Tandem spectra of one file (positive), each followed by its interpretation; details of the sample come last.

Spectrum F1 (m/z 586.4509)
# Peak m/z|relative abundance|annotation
85.1013|16|C6H13+
87.0444|7|C4H7O2+
89.0598|100|C4H9O2+
110.1314|3|
117.0915|6|C6H13O2+
133.0860|60|C6H13O3+
177.1126|23|C8H17O4+
221.1383|3|
415.2583|3|
449.0085|3|
ID: Tentatively CCCCCCCCCCCOCCOCCOCCOCCOCCOCCOCCOCCOCCO or a related isomer (C29H60O10, [M+NH4]+). Elutes at 320 s.
Ranked candidates for C29H60O10 [M+NH4]+: CCCCCCCCCCCOCCOCCOCCOCCOCCOCCOCCOCCOCCO 0.70; not listed 0.30

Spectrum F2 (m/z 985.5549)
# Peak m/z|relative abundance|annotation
98.0966|4|C6H12N+
155.1177|11|C8H15N2O+
251.0710|5|C16H11O3+
265.0859|15|
271.8460|3|
450.2386|6|
464.2560|6|
493.2806|100|
498.5704|3|
500.7923|3|
ID: Best ion formula, uncertain: C56H73N8O8+. Elutes at 129 s.

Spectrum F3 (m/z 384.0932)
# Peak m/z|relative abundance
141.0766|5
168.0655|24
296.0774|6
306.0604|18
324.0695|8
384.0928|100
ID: By mass alone: 168.0655 C8H10NO3+, 141.0766 C5H9N4O+. Elutes at 89 s.

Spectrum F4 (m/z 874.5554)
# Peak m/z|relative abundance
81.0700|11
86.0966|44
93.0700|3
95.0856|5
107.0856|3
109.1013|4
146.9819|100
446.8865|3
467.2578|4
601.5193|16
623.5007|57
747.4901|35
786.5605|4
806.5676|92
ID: By mass alone: 95.0856 C7H11+, 86.0966 C5H12N+, 81.0700 C6H9+. Elutes at 320 s.

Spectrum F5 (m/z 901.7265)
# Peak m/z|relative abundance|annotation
79.0546|3|C6H7+
81.0703|11|C6H9+
91.0545|2|C7H7+
95.0856|9|C7H11+
109.1012|3|C8H13+
121.1021|2|C9H13+
123.1168|2|C9H15+
388.0931|2|
477.8248|2|
538.5757|2|
599.5066|7|
621.4866|20|
760.6945|2|
901.7269|100|C57H98NaO6+ precursor
ID: Best ion formula, uncertain: C57H98NaO6+. Elutes at 407 s.

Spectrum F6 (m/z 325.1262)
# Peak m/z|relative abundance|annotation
163.0735|8|C8H12NaO2+
185.0422|41|C6H10NaO5+
284.2304|5|
325.1256|100|C14H22NaO7+ precursor
ID: Best ion formula, uncertain: C14H22NaO7+. Elutes at 159 s.

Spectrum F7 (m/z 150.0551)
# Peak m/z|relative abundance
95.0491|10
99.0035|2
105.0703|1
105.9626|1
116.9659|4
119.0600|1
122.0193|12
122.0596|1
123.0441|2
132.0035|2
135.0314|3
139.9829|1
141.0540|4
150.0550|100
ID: Best ion formula, uncertain: C8H8NO2+. Elutes at 128 s.

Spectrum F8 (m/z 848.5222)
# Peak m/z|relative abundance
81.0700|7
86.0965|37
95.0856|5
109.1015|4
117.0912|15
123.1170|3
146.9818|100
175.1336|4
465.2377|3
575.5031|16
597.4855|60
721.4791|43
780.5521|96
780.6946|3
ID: By mass alone: 117.0912 C6H13O2+, 86.0965 C5H12N+, 81.0700 C6H9+. Elutes at 313 s.

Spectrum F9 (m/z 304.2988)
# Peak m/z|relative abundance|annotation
80.0496|12|C5H6N+
91.0542|21|C7H7+
212.2377|11|C14H30N+
304.2991|100|C21H38N+ precursor
ID: Best ion formula, uncertain: C21H38N+. Elutes at 422 s.

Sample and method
Species: Zea mays
Acquired on: Q-Exactive
Preparation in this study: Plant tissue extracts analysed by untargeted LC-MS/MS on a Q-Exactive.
Time: time point T4
Treatment: uninoculated control
Material: root
Project: Corn Time Laps II
